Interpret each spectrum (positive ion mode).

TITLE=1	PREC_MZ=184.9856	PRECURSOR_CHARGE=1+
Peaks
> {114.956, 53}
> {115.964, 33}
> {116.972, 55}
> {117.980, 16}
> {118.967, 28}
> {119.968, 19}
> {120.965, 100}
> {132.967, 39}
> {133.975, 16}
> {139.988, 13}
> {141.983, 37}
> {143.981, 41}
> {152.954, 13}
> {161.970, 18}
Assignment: Likely inorganic or metal-containing ion. Retention time: 9.4 min.

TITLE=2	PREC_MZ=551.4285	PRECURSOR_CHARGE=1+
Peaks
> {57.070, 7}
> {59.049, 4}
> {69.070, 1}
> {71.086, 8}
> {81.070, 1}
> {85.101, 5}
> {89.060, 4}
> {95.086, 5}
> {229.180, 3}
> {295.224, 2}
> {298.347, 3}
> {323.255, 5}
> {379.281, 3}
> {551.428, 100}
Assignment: Ion formula probably C31H60NaO6+. Retention time: 9.4 min.
Peaks: 551.428: precursor; 379.281: C21H40NaO4+; 323.255: C18H36NaO3+; 295.224: C16H32NaO3+; 229.180: C13H25O3+; 95.086: C7H11+; 85.101: C6H13+; 81.070: C6H9+; 71.086: C5H11+; 69.070: C5H9+; 59.049: C3H7O+; 57.070: C4H9+

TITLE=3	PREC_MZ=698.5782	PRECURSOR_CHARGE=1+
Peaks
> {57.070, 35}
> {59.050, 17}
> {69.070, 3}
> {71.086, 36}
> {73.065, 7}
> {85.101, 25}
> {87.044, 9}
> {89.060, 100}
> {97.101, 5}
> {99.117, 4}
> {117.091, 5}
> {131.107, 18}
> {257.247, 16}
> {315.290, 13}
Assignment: [M+NH4]+ of C37H76O10; a weak lead is CCCCCCCCCCCCCCOCC(C)OCC(C)OCC(C)OCC(C)OCC(C)OCCOCCOCCOCCO or something close to it. Likely class: Organooxygen compounds. Retention time: 9.4 min.
Peaks: 315.290: C19H39O3+; 257.247: C16H33O2+; 131.107: C7H15O2+; 117.091: C6H13O2+; 97.101: C7H13+; 87.044: C4H7O2+; 85.101: C6H13+; 73.065: C4H9O+; 71.086: C5H11+; 59.050: C3H7O+; 57.070: C4H9+

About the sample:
Source given for the study: food fermentation metagenome
MS platform: Q Exactive
Preparation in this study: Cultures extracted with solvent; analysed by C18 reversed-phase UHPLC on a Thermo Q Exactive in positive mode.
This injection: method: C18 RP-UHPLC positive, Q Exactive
Study: cheese cultures - Jan 2018
